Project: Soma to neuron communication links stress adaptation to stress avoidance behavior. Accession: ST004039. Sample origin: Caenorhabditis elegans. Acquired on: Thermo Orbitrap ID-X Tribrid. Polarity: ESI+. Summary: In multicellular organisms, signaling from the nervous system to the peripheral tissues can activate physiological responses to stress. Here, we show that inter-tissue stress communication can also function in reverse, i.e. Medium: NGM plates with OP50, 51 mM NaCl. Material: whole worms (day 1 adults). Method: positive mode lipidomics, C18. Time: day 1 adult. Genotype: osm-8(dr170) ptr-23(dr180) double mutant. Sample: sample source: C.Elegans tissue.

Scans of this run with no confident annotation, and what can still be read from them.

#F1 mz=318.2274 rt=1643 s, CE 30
74.036 22
97.065 49 C6H9O+
99.044 100 C5H7O2+
101.060 40 C5H9O2+
113.060 46 C6H9O2+
115.075 35 C6H11O2+
183.138 21 C11H19O2+
Identity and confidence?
Tentative composition C16H32NO5+. (p = 0.57) The spectrum may be mixed.

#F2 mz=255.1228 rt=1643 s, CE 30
52.952 71
95.086 74 C7H11+
97.065 80 C6H9O+
111.044 86 C6H7O2+
237.186 100
Identity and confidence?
Composition C13H19O5+; not identified further. Another ion of the same compound would help confirm this. (p = 0.96) The spectrum may be mixed.

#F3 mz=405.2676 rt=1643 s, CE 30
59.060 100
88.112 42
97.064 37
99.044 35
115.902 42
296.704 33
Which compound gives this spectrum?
Tentative composition C20H38NO7+. What was isolated is the M+1 isotope of that ion. The spectrum may be mixed.

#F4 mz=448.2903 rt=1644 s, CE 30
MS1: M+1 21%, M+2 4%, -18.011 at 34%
57.038 17
74.096 17
88.112 100
97.065 29 C6H9O+
99.045 20 C5H7O2+
101.060 19 C5H9O2+
192.782 18
267.912 17
Annotation?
Composition C22H42NO8+; not identified further. A better scan would help confirm this. (p = 0.91)

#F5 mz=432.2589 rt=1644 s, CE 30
72.015 22
88.112 100 C5H14N+
97.065 36 C6H9O+
123.080 26 C8H11O+
What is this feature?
Tentative composition C21H38NO8+. A better scan would help confirm this. (p = 0.76) The spectrum may be mixed.

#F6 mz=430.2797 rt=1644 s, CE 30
88.112 100 C5H14N+
111.044 35 C6H7O2+
179.785 29
181.120 28
202.042 33
What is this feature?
Tentative composition C22H40NO7+. A better scan would help confirm this. (p = 0.83) The spectrum may be mixed.

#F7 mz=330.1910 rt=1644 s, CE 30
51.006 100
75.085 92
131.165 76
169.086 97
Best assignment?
Tentative composition C16H28NO6+. Much of the strong signal is not assigned to this ion. The spectrum may be mixed.

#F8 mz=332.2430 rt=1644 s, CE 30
88.112 71 C5H14N+
113.060 67 C6H9O2+
164.953 45
169.086 100 C9H13O3+
190.838 51
What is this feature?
Tentative composition C17H34NO5+. A better scan would help confirm this. (p = 0.88) The spectrum may be mixed.
